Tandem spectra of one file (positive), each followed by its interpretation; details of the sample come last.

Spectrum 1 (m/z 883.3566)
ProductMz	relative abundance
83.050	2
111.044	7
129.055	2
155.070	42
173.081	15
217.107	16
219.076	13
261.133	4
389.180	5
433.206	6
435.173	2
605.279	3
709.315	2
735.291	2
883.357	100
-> By mass alone: 129.055 C6H9O3+, 111.044 C6H7O2+, 83.050 C5H7O+. Retention 314 s.

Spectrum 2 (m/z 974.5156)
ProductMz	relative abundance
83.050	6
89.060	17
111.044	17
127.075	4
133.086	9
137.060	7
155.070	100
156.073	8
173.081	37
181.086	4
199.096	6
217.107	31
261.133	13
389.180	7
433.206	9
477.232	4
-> Best ion formula, uncertain: C44H80NO22+. Estimated probability 0.85. Retention 300 s.
Annotated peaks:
83.050 = C5H7O+
89.060 = C4H9O2+
111.044 = C6H7O2+
127.075 = C7H11O2+
133.086 = C6H13O3+
137.060 = C8H9O2+
173.081 = C8H13O4+
181.086 = C10H13O3+
199.096 = C10H15O4+
217.107 = C10H17O5+
261.133 = C12H21O6+
389.180 = C18H29O9+
433.206 = C20H33O10+
477.232 = C22H37O11+

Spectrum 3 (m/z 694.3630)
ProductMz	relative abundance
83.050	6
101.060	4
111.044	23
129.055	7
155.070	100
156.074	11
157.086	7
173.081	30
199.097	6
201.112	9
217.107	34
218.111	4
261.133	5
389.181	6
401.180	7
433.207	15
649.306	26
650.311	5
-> Precursor loses C2H7N to 649.306. By mass alone: 129.055 C6H9O3+, 111.044 C6H7O2+, 83.050 C5H7O+. Retention 307 s.

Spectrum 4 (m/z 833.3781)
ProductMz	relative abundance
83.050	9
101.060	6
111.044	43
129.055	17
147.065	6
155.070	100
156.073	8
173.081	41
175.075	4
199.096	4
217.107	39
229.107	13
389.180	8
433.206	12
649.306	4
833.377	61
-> By mass alone: 111.044 C6H7O2+, 101.060 C5H9O2+, 83.050 C5H7O+. Retention 304 s.

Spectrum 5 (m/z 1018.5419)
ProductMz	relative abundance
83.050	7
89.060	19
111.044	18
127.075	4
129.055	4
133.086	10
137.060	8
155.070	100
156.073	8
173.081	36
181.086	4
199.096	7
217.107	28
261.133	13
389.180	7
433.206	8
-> Best ion formula, uncertain: C46H84NO23+. Estimated probability 0.58. Retention 300 s.
Annotated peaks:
83.050 = C5H7O+
89.060 = C4H9O2+
111.044 = C6H7O2+
127.075 = C7H11O2+
129.055 = C6H9O3+
133.086 = C6H13O3+
137.060 = C8H9O2+
173.081 = C8H13O4+
181.086 = C10H13O3+
199.096 = C10H15O4+
217.107 = C10H17O5+
261.133 = C12H21O6+
389.180 = C18H29O9+
433.206 = C20H33O10+

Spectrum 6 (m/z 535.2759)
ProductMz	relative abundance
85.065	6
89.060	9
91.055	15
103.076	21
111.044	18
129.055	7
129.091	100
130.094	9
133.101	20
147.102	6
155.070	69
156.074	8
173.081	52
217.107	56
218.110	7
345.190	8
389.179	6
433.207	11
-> By mass alone: 133.101 C10H13+, 129.091 C7H13O2+, 111.044 C6H7O2+, 103.076 C5H11O2+, 91.055 C7H7+, 89.060 C4H9O2+, 85.065 C5H9O+. Candidate ion formulas, none certain: C25H43O12+, score 0.34. Retention 306 s.

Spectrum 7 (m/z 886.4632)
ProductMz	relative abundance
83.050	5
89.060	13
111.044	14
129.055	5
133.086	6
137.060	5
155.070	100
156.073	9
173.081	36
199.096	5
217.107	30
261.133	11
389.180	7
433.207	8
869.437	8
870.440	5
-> Best ion formula, uncertain: C40H72NO20+. Estimated probability 0.84. Retention 303 s.
Annotated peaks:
83.050 = C5H7O+
89.060 = C4H9O2+
111.044 = C6H7O2+
129.055 = C6H9O3+
133.086 = C6H13O3+
137.060 = C8H9O2+
173.081 = C8H13O4+
199.096 = C10H15O4+
217.107 = C10H17O5+
261.133 = C12H21O6+
389.180 = C18H29O9+
433.207 = C20H33O10+
869.437 = C40H69O20+ (loss of NH3)

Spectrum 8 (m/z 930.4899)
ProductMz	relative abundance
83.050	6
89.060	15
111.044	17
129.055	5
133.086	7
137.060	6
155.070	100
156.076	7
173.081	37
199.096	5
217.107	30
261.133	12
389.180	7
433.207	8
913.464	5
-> Best ion formula, uncertain: C42H76NO21+. Estimated probability 0.58. Retention 304 s.
Annotated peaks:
83.050 = C5H7O+
89.060 = C4H9O2+
111.044 = C6H7O2+
129.055 = C6H9O3+
133.086 = C6H13O3+
137.060 = C8H9O2+
173.081 = C8H13O4+
199.096 = C10H15O4+
217.107 = C10H17O5+
261.133 = C12H21O6+
389.180 = C18H29O9+
433.207 = C20H33O10+
913.464 = C42H73O21+ (loss of NH3)

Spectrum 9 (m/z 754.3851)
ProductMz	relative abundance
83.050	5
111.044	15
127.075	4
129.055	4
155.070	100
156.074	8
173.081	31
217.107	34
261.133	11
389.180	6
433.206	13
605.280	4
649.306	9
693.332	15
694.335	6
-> Likely formula C34H56O17 ([M+NH4]+, ion C34H60NO17+). Estimated probability 0.84. Retention 310 s.
Annotated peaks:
83.050 = C5H7O+
111.044 = C6H7O2+
127.075 = C7H11O2+
129.055 = C6H9O3+
173.081 = C8H13O4+
217.107 = C10H17O5+
261.133 = C12H21O6+
389.180 = C18H29O9+
433.206 = C20H33O10+
605.280 = C28H45O14+
649.306 = C30H49O15+
693.332 = C32H53O16+ (loss of C2H7NO)

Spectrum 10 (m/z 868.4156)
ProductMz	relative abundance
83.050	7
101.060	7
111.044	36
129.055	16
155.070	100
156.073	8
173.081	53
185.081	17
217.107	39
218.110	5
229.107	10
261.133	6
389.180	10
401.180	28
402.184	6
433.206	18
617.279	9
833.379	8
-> Best ion formula, uncertain: C39H66NO20+. Estimated probability 0.85. Retention 304 s.
Annotated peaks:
83.050 = C5H7O+
101.060 = C5H9O2+
111.044 = C6H7O2+
129.055 = C6H9O3+
173.081 = C8H13O4+
185.081 = C9H13O4+
217.107 = C10H17O5+
229.107 = C11H17O5+
261.133 = C12H21O6+
389.180 = C18H29O9+
401.180 = C19H29O9+
433.206 = C20H33O10+
617.279 = C29H45O14+
833.379 = C39H61O19+ (loss of H2O + NH3)

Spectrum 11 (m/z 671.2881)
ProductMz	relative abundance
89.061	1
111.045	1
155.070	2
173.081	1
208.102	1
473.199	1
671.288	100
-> Likely formula C30H48O15 ([M+Na]+, ion C30H48NaO15+). Class: Carboxylic acids and derivatives. Another ion of the same compound would help confirm this. Estimated probability 0.89. Retention 303 s.
Annotated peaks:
111.045 = C6H7O2+
173.081 = C8H13O4+
473.199 = C20H34NaO11+
671.288 = C30H48NaO15+ precursor

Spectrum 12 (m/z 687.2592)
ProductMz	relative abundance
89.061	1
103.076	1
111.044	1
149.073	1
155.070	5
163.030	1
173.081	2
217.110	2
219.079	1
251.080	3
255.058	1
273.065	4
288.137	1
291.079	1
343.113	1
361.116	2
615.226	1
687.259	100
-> By mass alone: 111.044 C6H7O2+, 103.076 C5H11O2+. Retention 310 s.

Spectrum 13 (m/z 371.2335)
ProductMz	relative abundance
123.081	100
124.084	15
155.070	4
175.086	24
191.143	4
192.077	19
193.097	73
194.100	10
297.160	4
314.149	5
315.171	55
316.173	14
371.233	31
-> Likely formula C22H30N2O3 ([M+H]+, ion C22H31N2O3+). Estimated probability 0.90. Retention 309 s.
Annotated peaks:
123.081 = C8H11O+
175.086 = C10H11N2O+
191.143 = C13H19O+
193.097 = C10H13N2O2+
297.160 = C18H21N2O2+ (loss of C4H10O)
315.171 = C18H23N2O3+ (loss of C4H8)
371.233 = C22H31N2O3+ precursor

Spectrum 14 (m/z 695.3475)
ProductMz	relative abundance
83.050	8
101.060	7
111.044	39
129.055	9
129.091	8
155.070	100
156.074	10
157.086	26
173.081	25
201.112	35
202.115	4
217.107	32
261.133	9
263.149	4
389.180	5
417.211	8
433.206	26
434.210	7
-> Likely formula C32H54O16 ([M+H]+, ion C32H55O16+). Estimated probability 0.78. Retention 301 s.
Annotated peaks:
83.050 = C5H7O+
101.060 = C5H9O2+
111.044 = C6H7O2+
129.055 = C6H9O3+
129.091 = C7H13O2+
157.086 = C8H13O3+
173.081 = C8H13O4+
201.112 = C10H17O4+
217.107 = C10H17O5+
261.133 = C12H21O6+
263.149 = C12H23O6+
389.180 = C18H29O9+
417.211 = C20H33O9+
433.206 = C20H33O10+
Structure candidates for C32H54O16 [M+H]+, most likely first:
CCOC(=O)CCCCC(=O)OCCOCCOC(=O)CCCCC(=O)OCCOCCOC(=O)CCCCC(=O)OCCOCCO (in silico), p=17%
something else, p=83%

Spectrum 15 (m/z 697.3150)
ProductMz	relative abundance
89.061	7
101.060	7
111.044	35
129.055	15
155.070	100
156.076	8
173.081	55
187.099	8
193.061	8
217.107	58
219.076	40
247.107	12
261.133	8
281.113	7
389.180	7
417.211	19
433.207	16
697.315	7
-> By mass alone: 129.055 C6H9O3+, 111.044 C6H7O2+, 101.060 C5H9O2+. Retention 314 s.

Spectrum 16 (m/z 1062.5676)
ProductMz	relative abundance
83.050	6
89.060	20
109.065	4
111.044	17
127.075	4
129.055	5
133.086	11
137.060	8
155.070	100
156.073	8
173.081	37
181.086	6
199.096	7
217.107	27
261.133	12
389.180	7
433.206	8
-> By mass alone: 111.044 C6H7O2+, 89.060 C4H9O2+, 83.050 C5H7O+. Possible markers: 89.060 (polyethylene glycol unit). Retention 301 s.

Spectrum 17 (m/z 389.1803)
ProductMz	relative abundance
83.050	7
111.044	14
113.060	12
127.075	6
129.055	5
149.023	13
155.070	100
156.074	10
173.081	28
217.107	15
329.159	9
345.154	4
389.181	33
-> Tentatively 1,4,7,14,17-pentaoxacyclotricosane-8,13,18,23-tetrone, O=C1CCCCC(=O)OCCOC(=O)CCCCC(=O)OCCOCCO1 (C18H28O9, [M+H]+). Estimated probability 0.65. Retention 309 s.
Annotated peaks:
83.050 = C5H7O+
111.044 = C6H7O2+
113.060 = C6H9O2+
127.075 = C7H11O2+
129.055 = C6H9O3+
149.023 = C8H5O3+
173.081 = C8H13O4+
217.107 = C10H17O5+
329.159 = C16H25O7+ (loss of C2H4O2)
345.154 = C16H25O8+ (loss of C2H4O)
389.181 = C18H29O9+ precursor
Structure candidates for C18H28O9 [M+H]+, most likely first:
1,4,7,14,17-pentaoxacyclotricosane-8,13,18,23-tetrone, O=C1CCCCC(=O)OCCOC(=O)CCCCC(=O)OCCOCCO1, p=65%
something else, p=35%

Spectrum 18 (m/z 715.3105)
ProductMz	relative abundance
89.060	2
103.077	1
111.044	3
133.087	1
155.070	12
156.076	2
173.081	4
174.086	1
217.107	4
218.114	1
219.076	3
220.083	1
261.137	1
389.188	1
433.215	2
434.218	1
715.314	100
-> Likely formula C32H52O16 ([M+Na]+, ion C32H52NaO16+). Another ion of the same compound would help confirm this. Estimated probability 0.81. Retention 307 s.
Annotated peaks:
89.060 = C4H9O2+
111.044 = C6H7O2+
173.081 = C8H13O4+
217.107 = C10H17O5+
715.314 = C32H52NaO16+ precursor

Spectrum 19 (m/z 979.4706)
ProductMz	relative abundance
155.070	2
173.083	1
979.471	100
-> Best ion formula, uncertain: C44H76NaO22+. Another ion of the same compound would help confirm this. Estimated probability 0.83. Retention 300 s.

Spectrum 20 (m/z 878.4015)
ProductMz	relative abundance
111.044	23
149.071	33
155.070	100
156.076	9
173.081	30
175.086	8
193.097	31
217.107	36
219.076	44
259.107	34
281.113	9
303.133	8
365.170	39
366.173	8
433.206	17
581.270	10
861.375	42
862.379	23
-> Best ion formula, uncertain: C41H60N5O16+. Estimated probability 0.58. Retention 308 s.
Annotated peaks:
111.044 = C6H7O2+
149.071 = C8H9N2O+
173.081 = C8H13O4+
193.097 = C10H13N2O2+
217.107 = C10H17O5+
219.076 = C11H11N2O3+
259.107 = C14H15N2O3+
281.113 = C13H17N2O5+
861.375 = C41H57N4O16+ (loss of NH3)

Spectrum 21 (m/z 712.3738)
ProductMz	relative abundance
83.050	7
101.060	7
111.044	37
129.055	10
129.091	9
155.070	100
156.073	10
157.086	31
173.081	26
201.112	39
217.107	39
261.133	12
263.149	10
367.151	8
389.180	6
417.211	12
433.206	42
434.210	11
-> Best ion formula, uncertain: C32H58NO16+. Another ion of the same compound would help confirm this. Estimated probability 0.75. Retention 300 s.
Annotated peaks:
83.050 = C5H7O+
101.060 = C5H9O2+
111.044 = C6H7O2+
129.055 = C6H9O3+
129.091 = C7H13O2+
157.086 = C8H13O3+
173.081 = C8H13O4+
201.112 = C10H17O4+
217.107 = C10H17O5+
261.133 = C12H21O6+
263.149 = C12H23O6+
389.180 = C18H29O9+
417.211 = C20H33O9+
433.206 = C20H33O10+

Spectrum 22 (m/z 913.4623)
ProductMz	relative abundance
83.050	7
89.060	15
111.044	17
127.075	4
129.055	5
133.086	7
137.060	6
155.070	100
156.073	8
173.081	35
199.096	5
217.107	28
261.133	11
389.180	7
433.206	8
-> By mass alone: 111.044 C6H7O2+, 89.060 C4H9O2+, 83.050 C5H7O+. Possible markers: 89.060 (polyethylene glycol unit). Retention 300 s.

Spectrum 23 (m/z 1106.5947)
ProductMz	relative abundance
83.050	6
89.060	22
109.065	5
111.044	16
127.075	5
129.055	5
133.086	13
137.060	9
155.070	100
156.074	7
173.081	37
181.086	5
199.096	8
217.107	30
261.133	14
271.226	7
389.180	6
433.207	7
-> Likely formula C50H88O25 ([M+NH4]+, ion C50H92NO25+). Estimated probability 0.77. Retention 302 s.
Annotated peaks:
83.050 = C5H7O+
89.060 = C4H9O2+
109.065 = C7H9O+
111.044 = C6H7O2+
127.075 = C7H11O2+
129.055 = C6H9O3+
133.086 = C6H13O3+
137.060 = C8H9O2+
173.081 = C8H13O4+
181.086 = C10H13O3+
199.096 = C10H15O4+
217.107 = C10H17O5+
261.133 = C12H21O6+
271.226 = C16H31O3+
389.180 = C18H29O9+
433.207 = C20H33O10+

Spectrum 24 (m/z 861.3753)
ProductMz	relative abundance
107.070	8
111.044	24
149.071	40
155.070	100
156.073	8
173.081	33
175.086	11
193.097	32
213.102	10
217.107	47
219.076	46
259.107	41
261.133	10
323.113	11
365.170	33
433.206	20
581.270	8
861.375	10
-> By mass alone: 111.044 C6H7O2+, 107.070 C4H11O3+. Retention 313 s.

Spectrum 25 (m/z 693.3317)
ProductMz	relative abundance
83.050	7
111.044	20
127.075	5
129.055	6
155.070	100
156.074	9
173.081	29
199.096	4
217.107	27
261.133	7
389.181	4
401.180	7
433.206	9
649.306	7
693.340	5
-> Likely formula C32H52O16 ([M+H]+, ion C32H53O16+). Estimated probability 0.77. Retention 309 s.
Annotated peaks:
83.050 = C5H7O+
111.044 = C6H7O2+
127.075 = C7H11O2+
129.055 = C6H9O3+
173.081 = C8H13O4+
199.096 = C10H15O4+
217.107 = C10H17O5+
261.133 = C12H21O6+
389.181 = C18H29O9+
401.180 = C19H29O9+
433.206 = C20H33O10+
649.306 = C30H49O15+ (loss of C2H4O)
693.340 = C32H53O16+ precursor

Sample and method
Organism: Homo sapiens
Acquired on: Q Exactive
Preparation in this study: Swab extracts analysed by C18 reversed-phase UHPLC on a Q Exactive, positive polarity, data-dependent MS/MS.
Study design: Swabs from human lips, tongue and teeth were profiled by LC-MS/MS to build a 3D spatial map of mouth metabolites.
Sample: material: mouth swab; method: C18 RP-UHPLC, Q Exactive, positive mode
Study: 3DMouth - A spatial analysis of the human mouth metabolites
